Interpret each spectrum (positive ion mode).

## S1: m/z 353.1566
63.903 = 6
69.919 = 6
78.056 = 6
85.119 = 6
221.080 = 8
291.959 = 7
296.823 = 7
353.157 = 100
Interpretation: Ion formula probably C16H26NaO7+. A better scan would help confirm this. tR 2.0 min.

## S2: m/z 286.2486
114.092 = 80 [C6H12NO+]
128.107 = 7 [C7H14NO+]
142.123 = 46 [C8H16NO+]
156.138 = 9 [C9H18NO+]
286.249 = 100 [C15H32N3O2+ precursor]
Interpretation: Ion formula C15H32N3O2+; adduct and structure open. A better scan would help confirm this. (p = 0.94). tR 2.0 min.

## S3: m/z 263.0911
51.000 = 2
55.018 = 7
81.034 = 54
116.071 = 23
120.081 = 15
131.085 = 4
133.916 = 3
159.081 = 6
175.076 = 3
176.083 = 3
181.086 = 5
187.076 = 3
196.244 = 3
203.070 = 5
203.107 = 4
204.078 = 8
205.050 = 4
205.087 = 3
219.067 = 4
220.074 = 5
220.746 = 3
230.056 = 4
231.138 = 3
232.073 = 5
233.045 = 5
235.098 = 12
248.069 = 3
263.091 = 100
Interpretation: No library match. Formula: undetermined. Small ions: 131.085 C10H11+, 120.081 C8H10N+, 116.071 C5H10NO2+, 81.034 C5H5O+, 55.018 C3H3O+. tR 2.0 min.

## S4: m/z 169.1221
71.049 = 21 [C4H7O+]
81.034 = 2
81.070 = 3
95.086 = 4
97.065 = 3
99.008 = 4
99.044 = 100 [C5H7O2+]
109.029 = 7
109.065 = 8 [C7H9O+]
109.101 = 2
111.044 = 11 [C6H7O2+]
111.081 = 3
123.081 = 9 [C8H11O+]
125.060 = 7 [C7H9O2+]
126.031 = 6
141.055 = 28
151.039 = 2
151.075 = 7
169.122 = 11 [C10H17O2+ precursor]
Interpretation: C10H17O2+; most likely C10H16O2 as [M+H]+. No structure assigned. (p = 0.86). tR 2.0 min.

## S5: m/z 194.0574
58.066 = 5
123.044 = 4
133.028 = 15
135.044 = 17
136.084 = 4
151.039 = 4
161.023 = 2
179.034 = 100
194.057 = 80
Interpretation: Reads as calcium adduct ion (CaC4H14N2O4+). (p = 0.63). tR 2.1 min.

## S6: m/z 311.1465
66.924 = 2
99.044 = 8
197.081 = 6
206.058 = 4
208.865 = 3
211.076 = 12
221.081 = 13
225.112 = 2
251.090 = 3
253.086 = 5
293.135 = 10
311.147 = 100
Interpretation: Ion formula probably C14H24NaO6+. A better scan would help confirm this. tR 2.1 min.

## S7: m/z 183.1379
71.049 = 49 [C4H7O+]
73.065 = 35 [C4H9O+]
81.070 = 25 [C6H9+]
85.065 = 9 [C5H9O+]
93.070 = 26 [C7H9+]
95.049 = 11 [C6H7O+]
95.086 = 21 [C7H11+]
97.065 = 60 [C6H9O+]
99.044 = 21 [C5H7O2+]
99.080 = 45 [C6H11O+]
105.070 = 30 [C8H9+]
107.086 = 8 [C8H11+]
109.065 = 7 [C7H9O+]
109.101 = 7 [C8H13+]
111.081 = 20 [C7H11O+]
119.085 = 8 [C9H11+]
123.044 = 9
123.081 = 18 [C8H11O+]
125.060 = 7 [C7H9O2+]
133.065 = 37
137.060 = 100
137.096 = 13 [C9H13O+]
137.132 = 13 [C10H17+]
139.052 = 13
161.065 = 25
165.091 = 22
165.128 = 16 [C11H17O+]
183.138 = 60 [C11H19O2+ precursor]
Interpretation: C11H19O2+; most likely C11H18O2 as [M+H]+. No structure assigned. (p = 0.81). tR 2.1 min.

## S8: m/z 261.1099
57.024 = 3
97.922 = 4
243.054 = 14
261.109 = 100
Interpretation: Ion formula probably C13H18NaO4+. May be an in-source fragment. tR 2.2 min.

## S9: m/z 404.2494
69.034 = 2
73.029 = 2
73.065 = 4 [C4H9O+]
87.044 = 100 [C4H7O2+]
89.060 = 17 [C4H9O2+]
95.049 = 4
113.060 = 10 [C6H9O2+]
131.071 = 15 [C6H11O3+]
133.086 = 8 [C6H13O3+]
157.086 = 4
175.097 = 10 [C8H15O4+]
177.112 = 2
351.202 = 2
Interpretation: Ion formula probably C16H38NO10+. This ion alone may not settle the call. (p = 0.89). tR 2.2 min.

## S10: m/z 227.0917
55.018 = 5 [C3H3O+]
73.029 = 44 [C3H5O2+]
95.049 = 3
123.044 = 11 [C7H7O2+]
140.047 = 45 [C7H8O3+•]
155.070 = 89 [C8H11O3+ (piece *c1cc(OC)c(O)c(OC)c1)]
171.065 = 3
173.081 = 3
179.071 = 2
181.050 = 100 [C9H9O4+]
209.081 = 28 [C11H13O4+]
227.092 = 22 [C11H15O5+ precursor]
Interpretation: Likely COc1cc(C(=O)CCO)cc(OC)c1O (C11H14O5, [M+H]+). (p = 0.73). tR 2.2 min.
Candidates for C11H14O5 [M+H]+, with the chance of each: COc1cc(C(=O)CCO)cc(OC)c1O, p=0.73; something else, p=0.27

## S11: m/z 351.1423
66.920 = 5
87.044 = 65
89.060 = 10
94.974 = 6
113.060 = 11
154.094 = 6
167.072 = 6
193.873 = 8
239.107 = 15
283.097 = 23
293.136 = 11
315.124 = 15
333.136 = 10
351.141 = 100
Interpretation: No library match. Formula: undetermined. Small ions: 113.060 C6H9O2+, 89.060 C4H9O2+, 87.044 C4H7O2+. tR 2.2 min.

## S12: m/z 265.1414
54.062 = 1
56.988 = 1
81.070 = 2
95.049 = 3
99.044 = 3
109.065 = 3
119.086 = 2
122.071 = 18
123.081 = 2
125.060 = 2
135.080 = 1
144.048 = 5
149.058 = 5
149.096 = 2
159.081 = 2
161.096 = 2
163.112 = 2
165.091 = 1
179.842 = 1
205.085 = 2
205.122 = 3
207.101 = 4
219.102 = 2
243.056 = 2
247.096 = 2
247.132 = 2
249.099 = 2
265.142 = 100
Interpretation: Ion formula probably C13H22NaO4+. A better scan would help confirm this. tR 2.2 min.

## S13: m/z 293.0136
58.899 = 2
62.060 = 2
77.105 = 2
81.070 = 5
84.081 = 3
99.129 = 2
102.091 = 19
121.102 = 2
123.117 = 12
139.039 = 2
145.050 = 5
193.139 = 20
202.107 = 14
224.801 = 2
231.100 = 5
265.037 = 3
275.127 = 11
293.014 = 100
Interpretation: Ion formula C9H10N4NaO2S2+; adduct and structure open. This ion alone may not settle the call. tR 2.2 min.

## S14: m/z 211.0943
71.049 = 9 [C4H7O+]
93.070 = 9 [C7H9+]
95.049 = 16 [C6H7O+]
95.086 = 12 [C7H11+]
99.044 = 47 [C5H7O2+]
105.070 = 7 [C8H9+]
107.086 = 5 [C8H11+]
109.065 = 10 [C7H9O+]
111.080 = 7 [C7H11O+]
119.086 = 6 [C9H11+]
123.081 = 10 [C8H11O+]
125.060 = 12 [C7H9O2+]
125.096 = 4
133.065 = 4 [C9H9O+]
133.101 = 11
135.080 = 10 [C9H11O+]
149.060 = 4
151.076 = 13 [C9H11O2+]
151.112 = 14
153.091 = 7 [C9H13O2+]
165.091 = 11
165.127 = 8
167.069 = 4
169.122 = 8
175.112 = 5
193.084 = 100 [C9H14NaO3+]
193.121 = 22
211.095 = 92 [C9H16NaO4+ precursor]
Interpretation: C9H16NaO4+; most likely C9H16O4 as [M+Na]+. No structure assigned. (p = 0.76). tR 2.2 min.
Candidates for C9H16O4 [M+Na]+, with the chance of each: Azelaic acid, O=C(O)CCCCCCCC(=O)O, p=0.30; Eucommiol, OCCC1C(CO)=C(CO)CC1O, p=0.05; something else, p=0.65

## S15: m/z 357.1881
52.062 = 3
122.985 = 3
283.152 = 10 [C13H24NaO5+]
357.189 = 100 [C16H30NaO7+ precursor]
Interpretation: Ion formula probably C16H30NaO7+. A better scan would help confirm this. (p = 0.82). tR 2.2 min.

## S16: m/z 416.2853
87.044 = 2
89.060 = 100 [C4H9O2+]
133.086 = 76 [C6H13O3+]
177.112 = 30 [C8H17O4+]
221.139 = 4 [C10H21O5+]
283.176 = 4 [C12H27O7+]
327.202 = 5 [C14H31O8+]
371.228 = 46 [C16H35O9+]
416.286 = 10 [C18H42NO9+ precursor]
Interpretation: C18H42NO9+; most likely C18H38O9 as [M+NH4]+. No structure assigned. (p = 0.84). tR 2.3 min.
Candidates for C18H38O9 [M+NH4]+, with the chance of each: 3,6,9,12,15,18,21,24-octaoxahexacosan-1-ol, CCOCCOCCOCCOCCOCCOCCOCCOCCO, p=0.41; something else, p=0.59

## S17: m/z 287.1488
105.070 = 2
107.049 = 30 [C7H7O+]
124.052 = 2
135.081 = 16 [C9H11O+]
137.060 = 3
141.091 = 6 [C8H13O2+]
149.060 = 2
163.076 = 56
167.070 = 100 [C9H11O3+]
180.079 = 2
193.087 = 6 [C11H13O3+]
195.102 = 36 [C11H15O3+]
211.097 = 6 [C11H15O4+]
213.112 = 34 [C11H17O4+]
231.054 = 2
Interpretation: [M+H]+ of C14H22O6; best candidate, uncertain: COc1cc(CCCO)cc(OC)c1OC(CO)CO. Class: Benzene and substituted derivatives. (p = 0.68). tR 2.3 min.
Candidates for C14H22O6 [M+H]+, with the chance of each: COc1cc(CCCO)cc(OC)c1OC(CO)CO, p=0.68; something else, p=0.32

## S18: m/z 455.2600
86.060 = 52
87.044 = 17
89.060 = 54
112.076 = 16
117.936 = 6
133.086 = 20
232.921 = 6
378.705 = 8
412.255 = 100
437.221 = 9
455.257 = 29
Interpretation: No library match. Ranked ion formulas (unconfirmed): C19H39N2O10+ 0.39. Neutral losses: HNCO to 412.255. Small ions: 133.086 C6H13O3+, 112.076 C6H10NO+, 89.060 C4H9O2+, 87.044 C4H7O2+, 86.060 C4H8NO+. tR 2.3 min.

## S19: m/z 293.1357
64.036 = 1
69.070 = 1 [C5H9+]
81.070 = 2 [C6H9+]
85.082 = 1
99.044 = 2 [C5H7O2+]
109.065 = 2 [C7H9O+]
123.081 = 1 [C8H11O+]
123.117 = 3 [C9H15+]
125.060 = 2 [C7H9O2+]
125.096 = 2 [C8H13O+]
139.038 = 2 [C7H7O3+]
151.075 = 2 [C9H11O2+]
153.189 = 2
202.107 = 2
229.048 = 2
235.095 = 4 [C11H16NaO4+]
251.106 = 2
255.290 = 2
275.126 = 6 [C14H20NaO4+]
293.136 = 100 [C14H22NaO5+ precursor]
Interpretation: C14H22NaO5+; most likely C14H22O5 as [M+Na]+. No structure assigned. A better scan would help confirm this. (p = 0.83). tR 2.3 min.

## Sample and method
Source: Homo sapiens
MS platform: Q Exactive
Clinical group: Staphylococcus aureus device infection
Treatment: bacteriophage therapy with antibiotics
Method: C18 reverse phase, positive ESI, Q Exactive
Extract: ethanol-water (9:1)
Material: feces swab
Time: day 13
Study: Bacteriophage
Keywords: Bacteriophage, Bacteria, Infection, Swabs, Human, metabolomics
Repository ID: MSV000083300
